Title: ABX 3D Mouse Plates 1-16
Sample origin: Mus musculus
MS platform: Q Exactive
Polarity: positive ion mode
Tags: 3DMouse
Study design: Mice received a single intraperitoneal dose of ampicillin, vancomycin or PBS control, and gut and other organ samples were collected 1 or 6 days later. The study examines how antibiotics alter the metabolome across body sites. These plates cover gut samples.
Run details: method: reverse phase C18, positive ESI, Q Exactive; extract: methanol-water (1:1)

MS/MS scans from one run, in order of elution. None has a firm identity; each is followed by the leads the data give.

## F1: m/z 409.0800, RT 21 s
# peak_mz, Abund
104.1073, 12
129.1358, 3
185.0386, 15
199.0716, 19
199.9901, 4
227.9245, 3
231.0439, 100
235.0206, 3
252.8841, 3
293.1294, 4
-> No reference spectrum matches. Candidate ion formulas, none certain: C17H18N2O8P+ 0.79; C18H18ClN2O7+ 0.13. The first would be C17H17N2O8P as [M+H]+. By mass alone: 104.1073 C5H14NO+.

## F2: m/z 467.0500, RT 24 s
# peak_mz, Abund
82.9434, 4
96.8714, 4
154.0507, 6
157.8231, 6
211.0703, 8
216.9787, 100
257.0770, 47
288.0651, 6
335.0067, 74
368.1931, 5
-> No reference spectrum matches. No formula scored well. Losses from the precursor: C5H8O4 to 335.0067. By mass alone: 154.0507 C7H8NO3+.

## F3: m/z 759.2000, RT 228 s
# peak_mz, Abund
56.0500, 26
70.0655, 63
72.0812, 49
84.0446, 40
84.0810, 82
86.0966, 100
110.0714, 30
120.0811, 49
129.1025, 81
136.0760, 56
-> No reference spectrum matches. No formula scored well. By mass alone: 136.0760 C8H10NO+, 129.1025 C6H13N2O+, 120.0811 C8H10N+, 110.0714 C5H8N3+, 86.0966 C5H12N+, 84.0810 C5H10N+, 84.0446 C4H6NO+, 72.0812 C4H10N+, 70.0655 C4H8N+, 56.0500 C3H6N+. Often a marker: 136.0760 (tyrosine immonium), 120.0811 (phenylalanine immonium), 110.0714 (histidine immonium); isomers are possible.

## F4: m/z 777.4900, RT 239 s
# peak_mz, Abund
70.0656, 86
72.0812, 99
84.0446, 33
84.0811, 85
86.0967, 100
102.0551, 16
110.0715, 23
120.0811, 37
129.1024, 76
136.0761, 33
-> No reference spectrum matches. No formula scored well. By mass alone: 136.0761 C8H10NO+, 129.1024 C6H13N2O+, 120.0811 C8H10N+, 110.0715 C5H8N3+, 102.0551 C4H8NO2+, 86.0967 C5H12N+, 84.0811 C5H10N+, 84.0446 C4H6NO+, 72.0812 C4H10N+, 70.0656 C4H8N+. Often a marker: 136.0761 (tyrosine immonium), 120.0811 (phenylalanine immonium), 110.0715 (histidine immonium); isomers are possible.

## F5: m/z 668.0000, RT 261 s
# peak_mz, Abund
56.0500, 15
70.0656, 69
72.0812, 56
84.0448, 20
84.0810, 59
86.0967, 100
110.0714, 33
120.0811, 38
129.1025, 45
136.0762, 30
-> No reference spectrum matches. No formula scored well. By mass alone: 136.0762 C8H10NO+, 129.1025 C6H13N2O+, 120.0811 C8H10N+, 110.0714 C5H8N3+, 86.0967 C5H12N+, 84.0810 C5H10N+, 84.0448 C4H6NO+, 72.0812 C4H10N+, 70.0656 C4H8N+, 56.0500 C3H6N+. Often a marker: 136.0762 (tyrosine immonium), 120.0811 (phenylalanine immonium), 110.0714 (histidine immonium); isomers are possible.

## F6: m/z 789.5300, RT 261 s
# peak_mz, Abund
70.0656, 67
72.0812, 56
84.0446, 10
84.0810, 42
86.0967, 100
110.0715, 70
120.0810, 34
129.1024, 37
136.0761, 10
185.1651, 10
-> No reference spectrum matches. No formula scored well. By mass alone: 136.0761 C8H10NO+, 129.1024 C6H13N2O+, 120.0810 C8H10N+, 110.0715 C5H8N3+, 86.0967 C5H12N+, 84.0810 C5H10N+, 84.0446 C4H6NO+, 72.0812 C4H10N+, 70.0656 C4H8N+. Often a marker: 120.0810 (phenylalanine immonium), 110.0715 (histidine immonium), 86.0967 (leucine or isoleucine immonium); isomers are possible.

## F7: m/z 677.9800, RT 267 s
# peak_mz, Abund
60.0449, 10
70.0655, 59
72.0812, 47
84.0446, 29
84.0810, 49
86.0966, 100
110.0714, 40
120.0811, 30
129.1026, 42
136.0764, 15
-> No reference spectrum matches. No formula scored well. By mass alone: 136.0764 C8H10NO+, 129.1026 C6H13N2O+, 120.0811 C8H10N+, 110.0714 C5H8N3+, 86.0966 C5H12N+, 84.0810 C5H10N+, 84.0446 C4H6NO+, 72.0812 C4H10N+, 70.0655 C4H8N+, 60.0449 C2H6NO+. Often a marker: 136.0764 (tyrosine immonium), 120.0811 (phenylalanine immonium), 110.0714 (histidine immonium); isomers are possible.

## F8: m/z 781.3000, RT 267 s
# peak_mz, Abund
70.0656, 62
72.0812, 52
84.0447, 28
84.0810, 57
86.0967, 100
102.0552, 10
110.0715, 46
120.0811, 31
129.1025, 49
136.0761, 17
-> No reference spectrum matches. No formula scored well. By mass alone: 136.0761 C8H10NO+, 129.1025 C6H13N2O+, 120.0811 C8H10N+, 110.0715 C5H8N3+, 102.0552 C4H8NO2+, 86.0967 C5H12N+, 84.0810 C5H10N+, 84.0447 C4H6NO+, 72.0812 C4H10N+, 70.0656 C4H8N+. Often a marker: 136.0761 (tyrosine immonium), 120.0811 (phenylalanine immonium), 110.0715 (histidine immonium); isomers are possible.

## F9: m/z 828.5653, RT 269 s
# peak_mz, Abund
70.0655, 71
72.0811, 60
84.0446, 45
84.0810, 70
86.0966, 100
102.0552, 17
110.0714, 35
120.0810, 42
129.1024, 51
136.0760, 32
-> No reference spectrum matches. No formula scored well. By mass alone: 136.0760 C8H10NO+, 129.1024 C6H13N2O+, 120.0810 C8H10N+, 110.0714 C5H8N3+, 102.0552 C4H8NO2+, 86.0966 C5H12N+, 84.0810 C5H10N+, 84.0446 C4H6NO+, 72.0811 C4H10N+, 70.0655 C4H8N+. Often a marker: 136.0760 (tyrosine immonium), 120.0810 (phenylalanine immonium), 110.0714 (histidine immonium); isomers are possible.

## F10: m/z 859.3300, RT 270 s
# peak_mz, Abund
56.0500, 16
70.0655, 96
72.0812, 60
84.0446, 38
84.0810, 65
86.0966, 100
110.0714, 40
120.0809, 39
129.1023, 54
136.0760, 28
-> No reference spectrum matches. No formula scored well. By mass alone: 136.0760 C8H10NO+, 129.1023 C6H13N2O+, 120.0809 C8H10N+, 110.0714 C5H8N3+, 86.0966 C5H12N+, 84.0810 C5H10N+, 84.0446 C4H6NO+, 72.0812 C4H10N+, 70.0655 C4H8N+, 56.0500 C3H6N+. Often a marker: 136.0760 (tyrosine immonium), 120.0809 (phenylalanine immonium), 110.0714 (histidine immonium); isomers are possible.

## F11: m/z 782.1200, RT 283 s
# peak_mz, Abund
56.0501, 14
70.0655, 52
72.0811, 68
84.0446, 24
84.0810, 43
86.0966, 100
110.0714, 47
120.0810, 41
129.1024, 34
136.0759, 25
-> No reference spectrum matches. No formula scored well. By mass alone: 136.0759 C8H10NO+, 129.1024 C6H13N2O+, 120.0810 C8H10N+, 110.0714 C5H8N3+, 86.0966 C5H12N+, 84.0810 C5H10N+, 84.0446 C4H6NO+, 72.0811 C4H10N+, 70.0655 C4H8N+, 56.0501 C3H6N+. Often a marker: 136.0759 (tyrosine immonium), 120.0810 (phenylalanine immonium), 110.0714 (histidine immonium); isomers are possible.

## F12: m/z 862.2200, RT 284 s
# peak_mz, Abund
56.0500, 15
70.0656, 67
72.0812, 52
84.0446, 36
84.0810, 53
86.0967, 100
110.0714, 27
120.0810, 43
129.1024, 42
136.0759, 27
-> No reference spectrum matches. No formula scored well. By mass alone: 136.0759 C8H10NO+, 129.1024 C6H13N2O+, 120.0810 C8H10N+, 110.0714 C5H8N3+, 86.0967 C5H12N+, 84.0810 C5H10N+, 84.0446 C4H6NO+, 72.0812 C4H10N+, 70.0656 C4H8N+, 56.0500 C3H6N+. Often a marker: 136.0759 (tyrosine immonium), 120.0810 (phenylalanine immonium), 110.0714 (histidine immonium); isomers are possible.

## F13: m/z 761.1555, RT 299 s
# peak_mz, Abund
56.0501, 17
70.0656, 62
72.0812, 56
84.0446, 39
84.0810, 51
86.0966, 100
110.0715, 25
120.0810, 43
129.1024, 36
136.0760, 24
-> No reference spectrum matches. No formula scored well. By mass alone: 136.0760 C8H10NO+, 129.1024 C6H13N2O+, 120.0810 C8H10N+, 110.0715 C5H8N3+, 86.0966 C5H12N+, 84.0810 C5H10N+, 84.0446 C4H6NO+, 72.0812 C4H10N+, 70.0656 C4H8N+, 56.0501 C3H6N+. Often a marker: 136.0760 (tyrosine immonium), 120.0810 (phenylalanine immonium), 110.0715 (histidine immonium); isomers are possible.

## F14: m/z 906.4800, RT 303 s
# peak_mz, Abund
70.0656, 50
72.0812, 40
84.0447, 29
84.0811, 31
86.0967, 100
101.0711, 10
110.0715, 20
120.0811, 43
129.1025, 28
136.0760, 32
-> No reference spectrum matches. No formula scored well. By mass alone: 136.0760 C8H10NO+, 129.1025 C6H13N2O+, 120.0811 C8H10N+, 110.0715 C5H8N3+, 101.0711 C4H9N2O+, 86.0967 C5H12N+, 84.0811 C5H10N+, 84.0447 C4H6NO+, 72.0812 C4H10N+, 70.0656 C4H8N+. Often a marker: 136.0760 (tyrosine immonium), 120.0811 (phenylalanine immonium), 110.0715 (histidine immonium); isomers are possible.
